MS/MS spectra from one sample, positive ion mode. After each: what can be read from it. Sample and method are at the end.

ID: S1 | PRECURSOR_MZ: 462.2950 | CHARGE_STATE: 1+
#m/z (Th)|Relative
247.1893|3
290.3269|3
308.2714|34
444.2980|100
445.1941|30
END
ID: Tentative composition C23H45NO6P+. This scan alone may not settle the call. Much of the strong signal is not assigned to this ion. Retention 19.1 min.

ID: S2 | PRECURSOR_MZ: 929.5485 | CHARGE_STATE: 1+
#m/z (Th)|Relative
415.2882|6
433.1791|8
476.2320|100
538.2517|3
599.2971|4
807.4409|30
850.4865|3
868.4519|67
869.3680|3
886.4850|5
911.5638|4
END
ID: Tentative composition C42H88N2NaO14P2+. Another ion of the same compound would help confirm this. Confidence 0.50. Retention 19.1 min.

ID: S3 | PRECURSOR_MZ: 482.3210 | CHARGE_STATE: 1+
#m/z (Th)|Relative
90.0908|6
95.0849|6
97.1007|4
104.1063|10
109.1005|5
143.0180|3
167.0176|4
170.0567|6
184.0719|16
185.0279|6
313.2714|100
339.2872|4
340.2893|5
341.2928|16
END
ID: Small ions: 109.1005 C8H13+, 104.1063 C5H14NO+, 95.0849 C7H11+, 90.0908 C4H12NO+. Ranked ion formulas (unconfirmed): C23H49NO7P+ (score 0.15, explains 80%). Retention 19.2 min.

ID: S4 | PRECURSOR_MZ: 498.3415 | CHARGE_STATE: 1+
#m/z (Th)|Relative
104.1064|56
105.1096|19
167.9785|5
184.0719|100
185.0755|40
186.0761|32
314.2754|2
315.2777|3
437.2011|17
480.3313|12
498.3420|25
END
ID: Neutral losses: H2O to 480.3313. Small ions: 104.1064 C5H14NO+. Often a marker: 104.1064 (choline); isomers are possible. Retention 19.3 min.

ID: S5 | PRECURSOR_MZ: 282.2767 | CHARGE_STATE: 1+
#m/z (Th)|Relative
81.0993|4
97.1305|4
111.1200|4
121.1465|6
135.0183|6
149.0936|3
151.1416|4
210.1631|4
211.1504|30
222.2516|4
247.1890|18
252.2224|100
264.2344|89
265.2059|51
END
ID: Tentative composition C18H36NO+. Much of the strong signal is not assigned to this ion. Retention 19.3 min.

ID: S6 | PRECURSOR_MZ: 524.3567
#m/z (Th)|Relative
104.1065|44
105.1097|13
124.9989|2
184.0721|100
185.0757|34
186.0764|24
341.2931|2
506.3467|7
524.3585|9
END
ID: Ion formula C26H53NO7P+; adduct and structure open. The selected precursor is its M+2 isotope peak. Confidence 0.93. Retention 19.3 min.

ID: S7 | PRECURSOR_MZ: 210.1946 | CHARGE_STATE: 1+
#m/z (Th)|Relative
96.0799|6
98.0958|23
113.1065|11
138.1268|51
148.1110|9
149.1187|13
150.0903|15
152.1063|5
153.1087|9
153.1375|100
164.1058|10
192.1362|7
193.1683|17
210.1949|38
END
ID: C12H24N3+; most likely C12H23N3 as [M+H]+. No structure assigned. Confidence 0.84. Retention 19.4 min.
Peak formulas, by exact mass: 210.1949: precursor; 193.1683: C12H21N2+; 153.1375: C9H17N2+; 149.1187: C10H15N+•; 138.1268: C9H16N+; 113.1065: C6H13N2+; 98.0958: C6H12N+; 96.0799: C6H10N+

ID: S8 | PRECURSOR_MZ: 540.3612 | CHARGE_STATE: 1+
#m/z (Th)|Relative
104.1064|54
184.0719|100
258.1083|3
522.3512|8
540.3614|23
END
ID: C26H55NO8P+; most likely C26H54NO8P as [M+H]+. No structure assigned. Likely class: Glycerophospholipids. Confidence 0.90. Retention 19.6 min.
Peak formulas, by exact mass: 540.3614: precursor; 522.3512: C26H53NO7P+; 184.0719: C5H15NO4P+; 104.1064: C5H14NO+

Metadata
Organism: Mus musculus
Study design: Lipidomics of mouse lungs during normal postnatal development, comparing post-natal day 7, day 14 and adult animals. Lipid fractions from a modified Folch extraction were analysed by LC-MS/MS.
Strain: C57BL/6J
Material: lung
Method: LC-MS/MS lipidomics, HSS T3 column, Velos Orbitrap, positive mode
Project: Lipidomics reveals dramatic lipid compositional changes in the maturing postnatal lung
